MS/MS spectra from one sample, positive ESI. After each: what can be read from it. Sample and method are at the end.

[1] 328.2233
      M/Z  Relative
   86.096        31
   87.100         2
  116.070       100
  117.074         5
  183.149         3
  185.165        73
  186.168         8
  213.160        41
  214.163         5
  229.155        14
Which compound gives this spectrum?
Tentatively Ile-Val-Pro, CCC(C)C(N)C(=O)NC(C(=O)N1CCCC1C(=O)O)C(C)C or a related isomer (C16H29N3O4, [M+H]+). Elutes at 127 s.
Chance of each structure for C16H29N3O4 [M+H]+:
- Val-Leu-Pro, CC(C)CC(NC(=O)C(N)C(C)C)C(=O)N1CCCC1C(=O)O (29%)
- Val-Ile-Pro, CCC(C)C(NC(=O)C(N)C(C)C)C(=O)N1CCCC1C(=O)O (14%)
- Ile-Val-Pro, CCC(C)C(N)C(=O)NC(C(=O)N1CCCC1C(=O)O)C(C)C (6%)
- Leu-Val-Pro, CC(C)CC(N)C(=O)NC(C(=O)N1CCCC1C(=O)O)C(C)C (5%)
- something else (46%)
Assigned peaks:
- 86.096 C5H12N+
- 116.070 C5H10NO2+
- 185.165 C10H21N2O+
- 213.160 C11H21N2O2+
- 229.155 C11H21N2O3+ (loss of C5H9NO)

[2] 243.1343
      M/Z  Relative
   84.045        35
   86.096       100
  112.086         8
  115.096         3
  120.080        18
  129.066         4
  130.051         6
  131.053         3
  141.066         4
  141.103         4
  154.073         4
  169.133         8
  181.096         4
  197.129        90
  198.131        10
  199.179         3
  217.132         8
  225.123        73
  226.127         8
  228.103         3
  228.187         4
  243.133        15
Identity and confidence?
Ion C11H19N2O4+, likely [M+H]+ of C11H18N2O4; structure open. Class: Carboxylic acids and derivatives. Elutes at 122 s.
Chance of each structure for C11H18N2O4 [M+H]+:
- 3-(5-butan-2-yl-3,6-dioxopiperazin-2-yl)propanoic acid, CCC(C)C1NC(=O)C(CCC(=O)O)NC1=O (7%)
- PyroglutamylIsoleucine, CCC(C)C(NC(=O)C1CCC(=O)N1)C(=O)O (6%)
- Pyroglutamylleucine, CC(C)CC(NC(=O)C1CCC(=O)N1)C(=O)O (5%)
- something else (82%)
Assigned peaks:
- 84.045 C4H6NO+
- 86.096 C5H12N+
- 120.080 C8H10N+
- 129.066 C5H9N2O2+
- 141.066 C6H9N2O2+
- 169.133 C9H17N2O+ (loss of C2H2O3)
- 225.123 C11H17N2O3+ (loss of H2O)
- 243.133 C11H19N2O4+ (precursor)

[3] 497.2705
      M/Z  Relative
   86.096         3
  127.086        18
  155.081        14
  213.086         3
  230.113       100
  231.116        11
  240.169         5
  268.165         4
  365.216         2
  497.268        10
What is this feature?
Tentatively CCC(C)C(NC(=O)C1CCCN1C(=O)CN)C(=O)N1CCCC1C(=O)NC(CC(N)=O)C(=O)O or a related isomer (C22H36N6O7, [M+H]+). Elutes at 114 s.
Chance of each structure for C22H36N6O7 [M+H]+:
- CCC(C)C(NC(=O)C1CCCN1C(=O)CN)C(=O)N1CCCC1C(=O)NC(CC(N)=O)C(=O)O (30%)
- CC(C)CC(NC(=O)C1CCCN1C(=O)CN)C(=O)N1CCCC1C(=O)NC(CC(N)=O)C(=O)O (in silico) (10%)
- something else (60%)
Assigned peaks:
- 127.086 C6H11N2O+
- 155.081 C7H11N2O2+
- 230.113 C9H16N3O4+
- 240.169 C12H22N3O2+
- 268.165 C13H22N3O3+
- 497.268 C22H37N6O7+ (precursor)

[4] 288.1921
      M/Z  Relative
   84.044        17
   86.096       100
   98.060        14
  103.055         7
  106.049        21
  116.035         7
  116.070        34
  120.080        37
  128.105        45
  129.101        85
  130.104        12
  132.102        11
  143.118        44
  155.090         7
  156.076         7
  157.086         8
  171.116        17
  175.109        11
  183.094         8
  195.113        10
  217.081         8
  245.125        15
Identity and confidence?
Best ion formula, uncertain: C13H26N3O4+. Elutes at 119 s.
Chance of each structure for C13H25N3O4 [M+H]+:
- Gly-Ile-Val, CCC(C)C(NC(=O)CN)C(=O)NC(C(=O)O)C(C)C (14%)
- Gly-Val-Leu, CC(C)CC(NC(=O)C(NC(=O)CN)C(C)C)C(=O)O (6%)
- Leu-Gly-Val, CC(C)CC(N)C(=O)NCC(=O)NC(C(=O)O)C(C)C (5%)
- Ile-Gly-Val, CCC(C)C(N)C(=O)NCC(=O)NC(C(=O)O)C(C)C (4%)
- something else (71%)
Assigned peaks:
- 84.044 C4H6NO+
- 86.096 C5H12N+
- 98.060 C5H8NO+
- 103.055 C8H7+
- 106.049 C3H8NO3+
- 116.070 C5H10NO2+
- 120.080 C8H10N+
- 129.101 C6H13N2O+
- 132.102 C6H14NO2+
- 143.118 C7H15N2O+
- 156.076 C6H10N3O2+
- 157.086 C8H13O3+
- 175.109 C10H13N3+•
- 195.113 C10H15N2O2+ (loss of C3H11NO2)

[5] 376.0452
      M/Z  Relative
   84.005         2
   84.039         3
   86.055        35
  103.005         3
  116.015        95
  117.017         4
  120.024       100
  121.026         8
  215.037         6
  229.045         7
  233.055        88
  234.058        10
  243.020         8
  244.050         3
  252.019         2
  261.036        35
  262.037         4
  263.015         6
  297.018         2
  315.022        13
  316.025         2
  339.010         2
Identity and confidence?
Ranked ion formulas (unconfirmed): C12H14N3O9S+ 0.15. Elutes at 149 s.

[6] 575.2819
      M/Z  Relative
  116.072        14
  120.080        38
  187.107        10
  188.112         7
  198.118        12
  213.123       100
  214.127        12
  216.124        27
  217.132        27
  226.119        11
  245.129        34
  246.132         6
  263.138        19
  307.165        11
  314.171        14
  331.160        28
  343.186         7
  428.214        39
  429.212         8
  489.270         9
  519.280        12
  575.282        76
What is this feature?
Tentatively NC(=O)CCC(NC(=O)C1CCCN1C(=O)C1CCCN1C(=O)C(N)Cc1ccccc1)C(=O)NC(CO)C(=O)O or a related isomer (C27H38N6O8, [M+H]+). Elutes at 118 s.
Chance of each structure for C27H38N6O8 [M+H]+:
- NC(=O)CCC(NC(=O)C1CCCN1C(=O)C1CCCN1C(=O)C(N)Cc1ccccc1)C(=O)NC(CO)C(=O)O (70%)
- something else (30%)
Assigned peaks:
- 120.080 C8H10N+
- 187.107 C8H15N2O3+
- 213.123 C10H17N2O3+
- 245.129 C14H17N2O2+
- 263.138 C14H19N2O3+
- 314.171 C14H24N3O5+
- 331.160 C13H23N4O6+
- 429.212 C22H29N4O5+
- 489.270 C25H37N4O6+ (loss of C2H2N2O2)
- 519.280 C26H39N4O7+ (loss of CN2O)
- 575.282 C27H39N6O8+ (precursor)

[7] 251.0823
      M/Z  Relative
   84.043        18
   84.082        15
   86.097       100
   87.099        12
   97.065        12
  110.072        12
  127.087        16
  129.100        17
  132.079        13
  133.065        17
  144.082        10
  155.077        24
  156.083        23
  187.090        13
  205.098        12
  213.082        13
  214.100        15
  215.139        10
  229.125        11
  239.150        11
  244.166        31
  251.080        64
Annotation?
Ion C10H16N2NaO2S+, likely [M+Na]+ of C10H16N2O2S; structure open. Class: Carboxylic acids and derivatives. Another ion of the same compound would help confirm this. Elutes at 115 s.
Assigned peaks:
- 86.097 C5H12N+
- 97.065 C6H9O+
- 127.087 C6H11N2O+
- 132.079 C7H11NNa+
- 133.065 C9H9O+
- 156.083 C8H14NS+ (loss of C2H2NNaO2)
- 187.090 C8H15N2OS+ (loss of C2HNaO)
- 213.082 C10H15NO2S+•
- 251.080 C10H16N2NaO2S+ (precursor)

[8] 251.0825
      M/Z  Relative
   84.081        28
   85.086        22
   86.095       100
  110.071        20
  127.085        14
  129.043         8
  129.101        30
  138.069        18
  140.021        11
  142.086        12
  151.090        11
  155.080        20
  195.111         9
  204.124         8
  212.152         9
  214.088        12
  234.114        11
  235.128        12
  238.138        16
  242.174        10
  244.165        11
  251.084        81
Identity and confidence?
Fragments with one fitting formula: 86.095 C5H12N+, 84.081 C5H10N+. Often a marker: 86.095 (leucine or isoleucine immonium), 84.081 (lysine or pipecolate immonium); isomers are possible. Elutes at 113 s.

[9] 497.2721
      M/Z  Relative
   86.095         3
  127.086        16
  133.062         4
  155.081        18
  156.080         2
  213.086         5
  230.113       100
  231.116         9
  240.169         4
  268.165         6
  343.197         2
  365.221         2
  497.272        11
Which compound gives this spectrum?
Tentatively CCC(C)C(NC(=O)C1CCCN1C(=O)CN)C(=O)N1CCCC1C(=O)NC(CC(N)=O)C(=O)O or a related isomer (C22H36N6O7, [M+H]+). Elutes at 113 s.
Chance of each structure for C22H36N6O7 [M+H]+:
- CCC(C)C(NC(=O)C1CCCN1C(=O)CN)C(=O)N1CCCC1C(=O)NC(CC(N)=O)C(=O)O (30%)
- CC(C)CC(NC(=O)C1CCCN1C(=O)CN)C(=O)N1CCCC1C(=O)NC(CC(N)=O)C(=O)O (in silico) (10%)
- something else (60%)
Assigned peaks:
- 127.086 C6H11N2O+
- 155.081 C7H11N2O2+
- 213.086 C9H13N2O4+
- 230.113 C9H16N3O4+
- 268.165 C13H22N3O3+
- 497.272 C22H37N6O7+ (precursor)

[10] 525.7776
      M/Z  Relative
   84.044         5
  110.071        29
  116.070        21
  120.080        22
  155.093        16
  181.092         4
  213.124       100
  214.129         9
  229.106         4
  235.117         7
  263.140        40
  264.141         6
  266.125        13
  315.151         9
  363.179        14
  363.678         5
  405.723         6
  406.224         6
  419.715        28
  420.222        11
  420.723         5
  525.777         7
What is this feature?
Fragments with one fitting formula: 120.080 C8H10N+, 116.070 C5H10NO2+, 84.044 C4H6NO+. Often a marker: 120.080 (phenylalanine immonium); isomers are possible. Elutes at 117 s.

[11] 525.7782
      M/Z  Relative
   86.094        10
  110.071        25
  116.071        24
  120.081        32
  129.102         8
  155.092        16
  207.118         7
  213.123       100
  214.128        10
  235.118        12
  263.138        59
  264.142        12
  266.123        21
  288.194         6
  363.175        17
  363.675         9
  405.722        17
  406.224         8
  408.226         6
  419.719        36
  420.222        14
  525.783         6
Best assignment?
Fragments with one fitting formula: 120.081 C8H10N+, 116.071 C5H10NO2+. Often a marker: 120.081 (phenylalanine immonium); isomers are possible. Elutes at 119 s.

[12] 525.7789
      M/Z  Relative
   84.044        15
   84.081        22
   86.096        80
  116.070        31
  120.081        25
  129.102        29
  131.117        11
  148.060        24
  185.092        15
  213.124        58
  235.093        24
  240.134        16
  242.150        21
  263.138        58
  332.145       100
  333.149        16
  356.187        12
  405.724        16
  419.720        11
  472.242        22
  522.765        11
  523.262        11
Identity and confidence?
Fragments with one fitting formula: 120.081 C8H10N+, 116.070 C5H10NO2+, 86.096 C5H12N+, 84.081 C5H10N+, 84.044 C4H6NO+. Often a marker: 120.081 (phenylalanine immonium), 86.096 (leucine or isoleucine immonium), 84.081 (lysine or pipecolate immonium); isomers are possible. Elutes at 125 s.

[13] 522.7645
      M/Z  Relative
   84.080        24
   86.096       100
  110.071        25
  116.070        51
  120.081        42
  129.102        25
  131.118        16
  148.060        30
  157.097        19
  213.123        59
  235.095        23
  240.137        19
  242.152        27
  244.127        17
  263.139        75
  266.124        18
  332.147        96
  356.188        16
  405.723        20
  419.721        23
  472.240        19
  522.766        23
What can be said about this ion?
Fragments with one fitting formula: 120.081 C8H10N+, 116.070 C5H10NO2+, 86.096 C5H12N+, 84.080 C5H10N+. Often a marker: 120.081 (phenylalanine immonium), 86.096 (leucine or isoleucine immonium), 84.080 (lysine or pipecolate immonium); isomers are possible. Elutes at 124 s.

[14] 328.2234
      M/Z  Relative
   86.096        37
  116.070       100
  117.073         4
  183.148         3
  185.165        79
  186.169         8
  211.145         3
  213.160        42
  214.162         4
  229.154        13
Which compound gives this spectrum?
Tentatively Ile-Val-Pro, CCC(C)C(N)C(=O)NC(C(=O)N1CCCC1C(=O)O)C(C)C or a related isomer (C16H29N3O4, [M+H]+). Class: Carboxylic acids and derivatives. Elutes at 126 s.
Chance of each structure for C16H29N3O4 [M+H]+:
- Val-Leu-Pro, CC(C)CC(NC(=O)C(N)C(C)C)C(=O)N1CCCC1C(=O)O (29%)
- Val-Ile-Pro, CCC(C)C(NC(=O)C(N)C(C)C)C(=O)N1CCCC1C(=O)O (14%)
- Ile-Val-Pro, CCC(C)C(N)C(=O)NC(C(=O)N1CCCC1C(=O)O)C(C)C (6%)
- Leu-Val-Pro, CC(C)CC(N)C(=O)NC(C(=O)N1CCCC1C(=O)O)C(C)C (5%)
- something else (46%)
Assigned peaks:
- 86.096 C5H12N+
- 116.070 C5H10NO2+
- 185.165 C10H21N2O+
- 213.160 C11H21N2O2+
- 229.154 C11H21N2O3+ (loss of C5H9NO)

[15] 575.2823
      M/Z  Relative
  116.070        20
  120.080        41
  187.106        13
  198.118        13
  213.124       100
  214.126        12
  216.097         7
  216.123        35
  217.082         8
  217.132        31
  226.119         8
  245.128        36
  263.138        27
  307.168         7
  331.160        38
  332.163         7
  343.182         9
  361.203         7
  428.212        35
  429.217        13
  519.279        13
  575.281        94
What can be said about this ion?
Likely NC(=O)CCC(NC(=O)C1CCCN1C(=O)C1CCCN1C(=O)C(N)Cc1ccccc1)C(=O)NC(CO)C(=O)O or a close isomer (C27H38N6O8, [M+H]+). Elutes at 117 s.
Chance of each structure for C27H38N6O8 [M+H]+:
- NC(=O)CCC(NC(=O)C1CCCN1C(=O)C1CCCN1C(=O)C(N)Cc1ccccc1)C(=O)NC(CO)C(=O)O (70%)
- something else (30%)
Assigned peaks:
- 116.070 C5H10NO2+
- 120.080 C8H10N+
- 213.124 C10H17N2O3+
- 216.097 C8H14N3O4+
- 217.132 C13H17N2O+
- 245.128 C14H17N2O2+
- 263.138 C14H19N2O3+
- 307.168 C21H23O2+
- 331.160 C13H23N4O6+
- 343.182 C11H27N4O8+
- 428.212 C18H30N5O7+
- 519.279 C26H39N4O7+ (loss of CN2O)
- 575.281 C27H39N6O8+ (precursor)

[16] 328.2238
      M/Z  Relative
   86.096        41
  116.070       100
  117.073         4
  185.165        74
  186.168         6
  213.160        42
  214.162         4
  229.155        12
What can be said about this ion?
Tentatively Ile-Val-Pro, CCC(C)C(N)C(=O)NC(C(=O)N1CCCC1C(=O)O)C(C)C or a related isomer (C16H29N3O4, [M+H]+). Class: Carboxylic acids and derivatives. Elutes at 128 s.
Chance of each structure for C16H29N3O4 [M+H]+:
- Val-Leu-Pro, CC(C)CC(NC(=O)C(N)C(C)C)C(=O)N1CCCC1C(=O)O (29%)
- Val-Ile-Pro, CCC(C)C(NC(=O)C(N)C(C)C)C(=O)N1CCCC1C(=O)O (14%)
- Ile-Val-Pro, CCC(C)C(N)C(=O)NC(C(=O)N1CCCC1C(=O)O)C(C)C (6%)
- Leu-Val-Pro, CC(C)CC(N)C(=O)NC(C(=O)N1CCCC1C(=O)O)C(C)C (5%)
- something else (46%)
Assigned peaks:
- 86.096 C5H12N+
- 116.070 C5H10NO2+
- 185.165 C10H21N2O+
- 213.160 C11H21N2O2+
- 229.155 C11H21N2O3+ (loss of C5H9NO)

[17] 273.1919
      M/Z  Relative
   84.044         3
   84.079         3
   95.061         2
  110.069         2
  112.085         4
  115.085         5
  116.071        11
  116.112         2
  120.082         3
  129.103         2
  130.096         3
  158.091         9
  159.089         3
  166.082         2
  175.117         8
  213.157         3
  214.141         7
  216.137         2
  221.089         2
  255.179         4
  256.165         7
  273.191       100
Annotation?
Tentatively Arg-C6:0, CCCCCC(=O)NC(CCCNC(=N)N)C(=O)O or a related isomer (C12H24N4O3, [M+H]+). The candidate was generated in silico. Class: Carboxylic acids and derivatives. Elutes at 118 s.
Chance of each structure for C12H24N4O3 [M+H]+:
- Arg-C6:0, CCCCCC(=O)NC(CCCNC(=N)N)C(=O)O (in silico) (50%)
- something else (50%)
Assigned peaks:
- 84.044 C4H6NO+
- 95.061 C5H7N2+
- 115.085 C5H11N2O+
- 116.071 C5H10NO2+
- 120.082 C8H10N+
- 129.103 C6H13N2O+
- 130.096 C5H12N3O+
- 158.091 C6H12N3O2+
- 255.179 C12H23N4O2+ (loss of H2O)
- 256.165 C12H22N3O3+ (loss of NH3)
- 273.191 C12H25N4O3+ (precursor)

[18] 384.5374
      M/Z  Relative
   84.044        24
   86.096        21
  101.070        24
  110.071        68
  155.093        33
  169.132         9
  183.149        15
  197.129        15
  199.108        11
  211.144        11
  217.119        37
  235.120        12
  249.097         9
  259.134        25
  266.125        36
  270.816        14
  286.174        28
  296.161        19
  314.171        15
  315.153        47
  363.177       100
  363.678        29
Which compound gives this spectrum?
Fragments with one fitting formula: 101.070 C4H9N2O+, 86.096 C5H12N+, 84.044 C4H6NO+. Often a marker: 86.096 (leucine or isoleucine immonium), 84.044 (glutamate or glutamine fragment); isomers are possible. Elutes at 120 s.

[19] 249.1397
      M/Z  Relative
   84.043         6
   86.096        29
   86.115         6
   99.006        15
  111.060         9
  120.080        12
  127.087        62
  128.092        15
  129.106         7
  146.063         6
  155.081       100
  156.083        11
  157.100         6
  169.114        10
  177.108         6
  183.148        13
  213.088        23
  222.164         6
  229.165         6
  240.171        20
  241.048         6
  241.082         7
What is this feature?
Fragments with one fitting formula: 120.080 C8H10N+, 86.096 C5H12N+. Often a marker: 86.096 (leucine or isoleucine immonium); isomers are possible. Elutes at 122 s.

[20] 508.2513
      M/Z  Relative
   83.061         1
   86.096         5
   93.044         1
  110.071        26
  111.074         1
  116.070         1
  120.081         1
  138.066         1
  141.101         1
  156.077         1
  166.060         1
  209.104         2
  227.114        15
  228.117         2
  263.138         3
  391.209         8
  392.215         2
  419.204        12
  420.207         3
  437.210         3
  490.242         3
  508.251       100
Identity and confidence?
Ion C22H34N7O7+, likely [M+H]+ of C22H33N7O7; structure open. Elutes at 119 s.
Chance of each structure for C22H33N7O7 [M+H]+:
- CC(C)CC(NC(=O)CNC(=O)C1CCC(=O)N1)C(=O)NC(Cc1cnc[nH]1)C(=O)NC(C)C(=O)O (in silico) (12%)
- CCC(C)C(NC(=O)CNC(=O)C1CCC(=O)N1)C(=O)NC(Cc1cnc[nH]1)C(=O)NC(C)C(=O)O (in silico) (7%)
- something else (81%)
Assigned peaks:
- 86.096 C5H12N+
- 110.071 C5H8N3+
- 120.081 C8H10N+
- 227.114 C9H15N4O3+
- 263.138 C14H19N2O3+
- 391.209 C18H27N6O4+
- 419.204 C19H27N6O5+ (loss of C3H7NO2)
- 437.210 C19H29N6O6+ (loss of C3H5NO)
- 490.242 C22H32N7O6+ (loss of H2O)
- 508.251 C22H34N7O7+ (precursor)

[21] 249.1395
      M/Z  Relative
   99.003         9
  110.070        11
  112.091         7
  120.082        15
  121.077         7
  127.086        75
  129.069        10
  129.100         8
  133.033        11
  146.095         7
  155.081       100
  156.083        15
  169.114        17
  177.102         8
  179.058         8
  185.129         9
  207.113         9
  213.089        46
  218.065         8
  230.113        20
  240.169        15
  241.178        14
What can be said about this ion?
Fragments with one fitting formula: 129.069 C10H9+. Elutes at 120 s.

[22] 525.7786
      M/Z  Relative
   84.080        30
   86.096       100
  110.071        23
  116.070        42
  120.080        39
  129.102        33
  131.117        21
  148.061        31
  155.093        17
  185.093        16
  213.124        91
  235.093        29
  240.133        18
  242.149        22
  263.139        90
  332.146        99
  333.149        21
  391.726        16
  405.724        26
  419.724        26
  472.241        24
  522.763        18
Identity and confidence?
Fragments with one fitting formula: 120.080 C8H10N+, 116.070 C5H10NO2+, 86.096 C5H12N+, 84.080 C5H10N+. Often a marker: 120.080 (phenylalanine immonium), 86.096 (leucine or isoleucine immonium), 84.080 (lysine or pipecolate immonium); isomers are possible. Elutes at 124 s.

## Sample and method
Species named by the depositors: Homo sapiens
Acquired on: maXis
Method: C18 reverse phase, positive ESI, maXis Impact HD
Strain: Bifidobacterium sp. MSTE12
Medium: tryptic soy broth
Extract: SPE, 100% methanol elution
Material: culture supernatant
Setting: anaerobic
Study: HMP cultures full set
Repository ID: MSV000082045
